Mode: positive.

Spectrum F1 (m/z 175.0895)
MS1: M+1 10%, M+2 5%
strong (>30%): 88.022 [C3H6NS+] 130.032 [C5H8NOS+]
medium (5-30%): 83.939
weak (<5%): 71.991 [C2H2NS+] 125.042
Annotation?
Tentatively N,N-dimethylmorpholine-4-carbothioamide, CN(C)C(=S)N1CCOCC1 (C7H14N2OS, [M+H]+). This scan alone may not settle the call. It comes off at 27.3 min. Energy setting: 35.
Ranked candidates for C7H14N2OS [M+H]+: N,N-dimethylmorpholine-4-carbothioamide, CN(C)C(=S)N1CCOCC1: 55%; something else: 45%

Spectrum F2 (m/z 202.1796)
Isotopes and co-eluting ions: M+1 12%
strong (>30%): 102.092 [C5H12NO+] 202.180 [C11H24NO2+ (precursor)]
medium (5-30%): 62.061 [C2H8NO+]
weak (<5%): 59.939 85.065 [C5H9O+] 153.998 175.017 192.213 198.874
Identity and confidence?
Likely 4-Hydroxy-1-(2-hydroxyethyl)-2,2,6,6-tetramethylpiperidine, CC1(C)CC(O)CC(C)(C)N1CCO (C11H23NO2, [M+H]+). Likely class: Piperidines. It comes off at 27.4 min. Energy setting: 35.
Ranked candidates for C11H23NO2 [M+H]+: 4-Hydroxy-1-(2-hydroxyethyl)-2,2,6,6-tetramethylpiperidine, CC1(C)CC(O)CC(C)(C)N1CCO: 76%; 1-(2-hydroxyethyl)-2,2,5,6-tetramethylpiperidin-4-ol, CC1C(O)CC(C)(C)N(CCO)C1C: 4%; 1-(2-hydroxyethyl)-2,2,5,5-tetramethylpiperidin-4-ol, CC1(C)CN(CCO)C(C)(C)CC1O: 4%; something else: 16%

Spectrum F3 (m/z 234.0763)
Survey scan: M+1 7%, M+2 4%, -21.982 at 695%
strong (>30%): 144.993 [C3H6NaO3S+] 234.076 [C7H17NNaO4S+ (precursor)]
medium (5-30%): 112.073 [C4H11NNaO+]
weak (<5%): 163.004 [C3H8NaO4S+] 173.081
Which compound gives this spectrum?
Tentatively C[N+](C)(CCO)CCCS(=O)(=O)[O-] (C7H17NO4S, [M+Na]+). Likely class: Organic sulfonic acids and derivatives. It comes off at 27.5 min. Energy setting: 35.
Ranked candidates for C7H17NO4S [M+Na]+: C[N+](C)(CCO)CCCS(=O)(=O)[O-]: 58%; something else: 42%

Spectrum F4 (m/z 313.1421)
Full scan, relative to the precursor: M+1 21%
strong (>30%): 91.055 [C7H7+] 149.023 [C8H5O3+]
medium (5-30%): 193.133
weak (<5%): 176.107
Which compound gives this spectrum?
[M+H]+ of C19H20O4; probably Benzyl butyl phthalate, CCCCOC(=O)c1ccccc1C(=O)OCc1ccccc1 or a near isomer. Likely class: Benzene and substituted derivatives. It comes off at 27.4 min. Energy setting: 35.
Ranked candidates for C19H20O4 [M+H]+: Benzyl butyl phthalate, CCCCOC(=O)c1ccccc1C(=O)OCc1ccccc1: 86%; something else: 14%

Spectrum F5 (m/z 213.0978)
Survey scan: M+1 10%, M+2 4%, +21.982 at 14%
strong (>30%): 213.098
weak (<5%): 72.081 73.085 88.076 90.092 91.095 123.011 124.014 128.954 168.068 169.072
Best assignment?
Composition C7H18NO4S+; not identified further. What was isolated is the M+1 isotope of that ion. It comes off at 27.3 min. Energy setting: 35.

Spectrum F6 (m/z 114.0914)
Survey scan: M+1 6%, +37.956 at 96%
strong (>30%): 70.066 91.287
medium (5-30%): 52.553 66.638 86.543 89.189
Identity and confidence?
Composition C6H12NO+; not identified further. This scan alone may not settle the call. Much of the strong signal is not assigned to this ion. It comes off at 27.4 min. Energy setting: 35.

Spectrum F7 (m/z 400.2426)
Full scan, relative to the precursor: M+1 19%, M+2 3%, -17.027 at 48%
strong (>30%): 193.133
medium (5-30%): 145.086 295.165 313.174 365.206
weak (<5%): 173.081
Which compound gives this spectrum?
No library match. Tentative formulas, best first: C19H34N3O6+ (score 0.80, explains 84%). The first would be C19H33N3O6 as [M+H]+. Assuming C19H34N3O6+: assigned ions: 365.206 C19H29N2O5+, 295.165 C15H23N2O4+, 193.133 C11H17N2O+, 173.081 C8H13O4+, 145.086 C7H13O3+. It comes off at 27.4 min. Energy setting: 35.

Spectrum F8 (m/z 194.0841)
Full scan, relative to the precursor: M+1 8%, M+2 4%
strong (>30%): 72.081 [C4H10N+] 147.080 194.084 [C7H16NO3S+ (precursor)]
medium (5-30%): 123.011 [C3H7O3S+] 141.021
weak (<5%): 71.073 148.111
What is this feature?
Ion formula probably C7H16NO3S+. It comes off at 27.4 min. Energy setting: 35.

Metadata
Sample origin: Mus musculus
Mass spectrometer: Thermo Q Exactive Orbitrap
Run details: material: fetal heart; genotype: Akita diabetic dam; health: diabetic pregnancy (hyperglycemic); treatment: 13C-glucose infusion of dam for 3 hours; time: embryonic day 12
Dataset: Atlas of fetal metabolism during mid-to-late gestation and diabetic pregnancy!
